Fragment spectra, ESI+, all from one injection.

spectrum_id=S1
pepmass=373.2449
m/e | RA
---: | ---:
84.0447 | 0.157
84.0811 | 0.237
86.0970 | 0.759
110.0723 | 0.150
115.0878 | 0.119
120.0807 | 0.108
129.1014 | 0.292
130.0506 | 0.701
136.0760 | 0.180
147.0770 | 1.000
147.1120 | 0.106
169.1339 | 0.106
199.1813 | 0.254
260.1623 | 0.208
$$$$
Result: Tentatively Ile-Ile-Gln, CCC(C)C(N)C(=O)NC(C(=O)NC(CCC(N)=O)C(=O)O)C(C)CC or a related isomer (C17H32N4O5, [M+H]+). Retention time: 2.7 min.
Candidates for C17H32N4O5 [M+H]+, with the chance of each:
Ile-Ile-Gln, CCC(C)C(N)C(=O)NC(C(=O)NC(CCC(N)=O)C(=O)O)C(C)CC: 0.16
Ile-Leu-Gln, CCC(C)C(N)C(=O)NC(CC(C)C)C(=O)NC(CCC(N)=O)C(=O)O: 0.05
Leu-Ile-Gln, CCC(C)C(NC(=O)C(N)CC(C)C)C(=O)NC(CCC(N)=O)C(=O)O: 0.04
Leu-Leu-Gln, CC(C)CC(N)C(=O)NC(CC(C)C)C(=O)NC(CCC(N)=O)C(=O)O: 0.04
none of these: 0.71
Fragment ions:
84.0447 C4H6NO+
84.0811 C5H10N+
86.0970 C5H12N+
110.0723 C5H8N3+
115.0878 C5H11N2O+
120.0807 C8H10N+
130.0506 C5H8NO3+
136.0760 C8H10NO+
147.0770 C5H11N2O3+
169.1339 C9H17N2O+
199.1813 C11H23N2O+
260.1623 C11H22N3O4+

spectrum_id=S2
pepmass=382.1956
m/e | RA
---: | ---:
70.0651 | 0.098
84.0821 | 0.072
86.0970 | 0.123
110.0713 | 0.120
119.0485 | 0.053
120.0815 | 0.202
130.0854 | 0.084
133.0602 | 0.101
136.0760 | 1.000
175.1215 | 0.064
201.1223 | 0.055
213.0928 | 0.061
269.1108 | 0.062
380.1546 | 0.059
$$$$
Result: Tentatively Leu-Val-Glu, CC(C)CC(N)C(=O)NC(C(=O)NC(CCC(=O)O)C(=O)O)C(C)C or a related isomer (C16H29N3O6, [M+Na]+). Another ion of the same compound would help confirm this. Retention time: 2.5 min.
Fragment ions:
70.0651 C4H8N+
84.0821 C5H10N+
86.0970 C5H12N+
110.0713 C5H8N3+
120.0815 C8H10N+
133.0602 C4H9N2O3+
136.0760 C8H10NO+
175.1215 C9H16N2Na+
201.1223 C7H18N2NaO3+
213.0928 C14H13O2+
269.1108 C10H18N2NaO5+

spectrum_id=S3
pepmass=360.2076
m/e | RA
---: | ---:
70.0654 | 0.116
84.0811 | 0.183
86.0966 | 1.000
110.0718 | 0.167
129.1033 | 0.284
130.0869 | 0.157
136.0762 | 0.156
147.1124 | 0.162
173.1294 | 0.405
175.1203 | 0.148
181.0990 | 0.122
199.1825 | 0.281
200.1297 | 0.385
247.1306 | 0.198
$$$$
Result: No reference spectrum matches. No confident formula. Fragments with one fitting formula: 147.1124 C6H15N2O2+, 86.0966 C5H12N+, 84.0811 C5H10N+, 70.0654 C4H8N+. Retention time: 2.8 min.

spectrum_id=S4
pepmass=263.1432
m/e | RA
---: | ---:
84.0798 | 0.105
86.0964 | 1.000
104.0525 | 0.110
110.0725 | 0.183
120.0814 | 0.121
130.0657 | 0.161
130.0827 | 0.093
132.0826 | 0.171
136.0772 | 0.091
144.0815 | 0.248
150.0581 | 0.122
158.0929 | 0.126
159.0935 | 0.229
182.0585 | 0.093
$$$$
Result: Tentatively H-Ile-Met-OH, CCC(C)C(N)C(=O)NC(CCSC)C(=O)O or a related isomer (C11H22N2O3S, [M+H]+). Likely class: Carboxylic acids and derivatives. Retention time: 2.6 min.
Fragment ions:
86.0964 C5H12N+
104.0525 C4H10NS+
120.0814 C8H10N+
130.0657 C9H8N+
132.0826 C9H10N+
136.0772 C8H10NO+
144.0815 C10H10N+
150.0581 C5H12NO2S+
159.0935 C10H11N2+

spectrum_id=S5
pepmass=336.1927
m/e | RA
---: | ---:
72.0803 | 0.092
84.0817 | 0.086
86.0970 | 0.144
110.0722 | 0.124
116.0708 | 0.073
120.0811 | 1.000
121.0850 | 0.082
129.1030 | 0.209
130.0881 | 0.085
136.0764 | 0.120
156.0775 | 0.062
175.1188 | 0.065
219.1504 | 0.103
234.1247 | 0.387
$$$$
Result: Tentatively Phe-Ala-Val, CC(NC(=O)C(N)Cc1ccccc1)C(=O)NC(C(=O)O)C(C)C or a related isomer (C17H25N3O4, [M+H]+). Retention time: 3.0 min.
Candidates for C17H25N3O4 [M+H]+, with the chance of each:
Phe-Ala-Val, CC(NC(=O)C(N)Cc1ccccc1)C(=O)NC(C(=O)O)C(C)C: 0.08
CC(=O)NC(Cc1ccccc1)C(=O)NC(CCCCN)C(=O)O: 0.03
none of these: 0.89
Fragment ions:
72.0803 C4H10N+
84.0817 C5H10N+
86.0970 C5H12N+
110.0722 C5H8N3+
116.0708 C5H10NO2+
120.0811 C8H10N+
129.1030 C6H13N2O+
130.0881 C6H12NO2+
136.0764 C8H10NO+
156.0775 C6H10N3O2+
219.1504 C13H19N2O+
234.1247 C12H16N3O2+

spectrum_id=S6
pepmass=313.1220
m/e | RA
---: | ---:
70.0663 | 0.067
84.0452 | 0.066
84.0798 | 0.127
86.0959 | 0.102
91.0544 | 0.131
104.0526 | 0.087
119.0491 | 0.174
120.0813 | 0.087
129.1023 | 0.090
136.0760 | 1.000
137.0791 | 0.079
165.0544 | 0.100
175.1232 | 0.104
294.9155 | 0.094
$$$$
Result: Tentatively Tyr-Met, CSCCC(NC(=O)C(N)Cc1ccc(O)cc1)C(=O)O or a related isomer (C14H20N2O4S, [M+H]+). Retention time: 2.4 min.
Candidates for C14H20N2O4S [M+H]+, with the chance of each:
Tyr-Met, CSCCC(NC(=O)C(N)Cc1ccc(O)cc1)C(=O)O: 0.61
Methionyl-tyrosine, CSCCC(N)C(=O)NC(Cc1ccc(O)cc1)C(=O)O: 0.05
none of these: 0.34
Fragment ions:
70.0663 C4H8N+
84.0452 C4H6NO+
86.0959 C5H12N+
91.0544 C7H7+
104.0526 C4H10NS+
119.0491 C8H7O+
120.0813 C8H10N+
129.1023 C6H13N2O+
136.0760 C8H10NO+
165.0544 C9H9O3+
175.1232 C11H15N2+

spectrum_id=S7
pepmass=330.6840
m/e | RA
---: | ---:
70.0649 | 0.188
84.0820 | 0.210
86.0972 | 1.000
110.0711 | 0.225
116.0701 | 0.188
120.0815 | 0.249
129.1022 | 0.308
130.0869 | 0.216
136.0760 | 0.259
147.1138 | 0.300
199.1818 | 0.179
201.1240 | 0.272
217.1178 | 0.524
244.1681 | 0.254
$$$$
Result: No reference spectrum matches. No confident formula. Fragments with one fitting formula: 120.0815 C8H10N+, 116.0701 C5H10NO2+, 86.0972 C5H12N+, 84.0820 C5H10N+, 70.0649 C4H8N+. Retention time: 2.7 min.

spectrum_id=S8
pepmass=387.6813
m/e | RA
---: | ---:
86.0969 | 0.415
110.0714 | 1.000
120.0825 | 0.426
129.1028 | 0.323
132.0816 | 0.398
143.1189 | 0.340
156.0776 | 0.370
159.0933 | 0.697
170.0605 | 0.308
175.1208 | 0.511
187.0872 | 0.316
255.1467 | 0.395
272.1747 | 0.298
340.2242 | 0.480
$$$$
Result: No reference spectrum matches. No confident formula. Fragments with one fitting formula: 132.0816 C9H10N+, 120.0825 C8H10N+, 86.0969 C5H12N+. Retention time: 2.9 min.

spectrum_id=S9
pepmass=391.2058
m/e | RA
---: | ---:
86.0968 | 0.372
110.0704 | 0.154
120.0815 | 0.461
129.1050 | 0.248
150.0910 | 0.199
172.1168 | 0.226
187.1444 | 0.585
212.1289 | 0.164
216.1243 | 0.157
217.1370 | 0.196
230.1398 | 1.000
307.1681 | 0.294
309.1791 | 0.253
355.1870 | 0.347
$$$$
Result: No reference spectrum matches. No confident formula. Fragments with one fitting formula: 120.0815 C8H10N+, 86.0968 C5H12N+. Retention time: 2.8 min.

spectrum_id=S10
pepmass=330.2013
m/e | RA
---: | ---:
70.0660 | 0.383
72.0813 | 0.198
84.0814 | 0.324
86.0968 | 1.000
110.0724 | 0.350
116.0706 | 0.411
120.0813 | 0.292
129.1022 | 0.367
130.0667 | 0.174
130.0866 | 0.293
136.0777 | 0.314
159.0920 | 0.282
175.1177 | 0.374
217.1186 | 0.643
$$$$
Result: Ion formula probably C15H28N3O5+. A better scan would help confirm this. Retention time: 2.7 min.
Fragment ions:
70.0660 C4H8N+
72.0813 C4H10N+
84.0814 C5H10N+
86.0968 C5H12N+
110.0724 C5H8N3+
116.0706 C5H10NO2+
120.0813 C8H10N+
129.1022 C6H13N2O+
130.0667 C9H8N+
130.0866 C6H12NO2+
159.0920 C10H11N2+
217.1186 C9H17N2O4+

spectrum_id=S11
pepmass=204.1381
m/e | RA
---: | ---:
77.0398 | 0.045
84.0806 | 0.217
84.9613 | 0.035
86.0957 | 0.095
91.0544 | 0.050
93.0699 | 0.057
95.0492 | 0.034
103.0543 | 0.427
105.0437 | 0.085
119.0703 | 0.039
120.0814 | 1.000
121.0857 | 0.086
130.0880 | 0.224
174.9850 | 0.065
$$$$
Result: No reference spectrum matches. Candidate ion formulas, none certain: C13H18NO+ (score 0.31, explains 66%). Fragments with one fitting formula: 120.0814 C8H10N+, 103.0543 C8H7+, 93.0699 C7H9+, 91.0544 C7H7+, 86.0957 C5H12N+, 84.0806 C5H10N+. Retention time: 2.6 min.

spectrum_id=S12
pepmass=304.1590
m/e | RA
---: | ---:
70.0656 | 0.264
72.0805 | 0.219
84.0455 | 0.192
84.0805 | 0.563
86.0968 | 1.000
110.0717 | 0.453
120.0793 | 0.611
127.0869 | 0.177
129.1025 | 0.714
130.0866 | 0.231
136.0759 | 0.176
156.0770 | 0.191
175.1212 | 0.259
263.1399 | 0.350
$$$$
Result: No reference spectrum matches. No confident formula. Fragments with one fitting formula: 86.0968 C5H12N+, 84.0805 C5H10N+, 84.0455 C4H6NO+, 72.0805 C4H10N+, 70.0656 C4H8N+. Retention time: 2.9 min.

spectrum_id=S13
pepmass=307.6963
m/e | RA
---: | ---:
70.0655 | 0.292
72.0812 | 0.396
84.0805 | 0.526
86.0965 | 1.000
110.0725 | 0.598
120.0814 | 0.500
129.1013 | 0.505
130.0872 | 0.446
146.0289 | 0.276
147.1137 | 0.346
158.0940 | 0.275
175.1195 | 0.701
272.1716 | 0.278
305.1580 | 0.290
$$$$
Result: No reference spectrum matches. No confident formula. Fragments with one fitting formula: 86.0965 C5H12N+, 84.0805 C5H10N+, 72.0812 C4H10N+, 70.0655 C4H8N+. Retention time: 2.9 min.

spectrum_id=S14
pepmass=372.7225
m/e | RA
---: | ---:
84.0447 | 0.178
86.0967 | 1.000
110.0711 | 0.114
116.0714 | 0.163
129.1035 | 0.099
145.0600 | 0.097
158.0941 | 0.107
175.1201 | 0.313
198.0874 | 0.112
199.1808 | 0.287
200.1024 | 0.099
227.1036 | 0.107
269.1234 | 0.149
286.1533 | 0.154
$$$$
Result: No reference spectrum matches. No confident formula. Fragments with one fitting formula: 129.1035 C6H13N2O+, 116.0714 C5H10NO2+, 86.0967 C5H12N+, 84.0447 C4H6NO+. Retention time: 2.7 min.

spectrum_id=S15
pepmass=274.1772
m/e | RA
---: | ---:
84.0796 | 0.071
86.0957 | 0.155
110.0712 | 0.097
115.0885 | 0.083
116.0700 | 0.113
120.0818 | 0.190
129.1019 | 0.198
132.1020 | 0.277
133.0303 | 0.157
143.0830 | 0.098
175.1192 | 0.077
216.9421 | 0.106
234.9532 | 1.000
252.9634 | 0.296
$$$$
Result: Ion formula probably C12H24N3O4+. The call may need more than this one scan. Some main peaks are unassigned, so the spectrum may be mixed. Retention time: 2.4 min.

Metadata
Source: Mus musculus
Instrument: maXis
Preparation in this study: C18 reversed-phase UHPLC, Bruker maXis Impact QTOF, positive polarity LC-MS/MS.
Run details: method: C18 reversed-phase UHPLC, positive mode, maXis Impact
Data set: SEED - Role of type I and type II natural killer T (NKT) cells in NASH (Non-alcoholic steatohepatitis)
Keywords: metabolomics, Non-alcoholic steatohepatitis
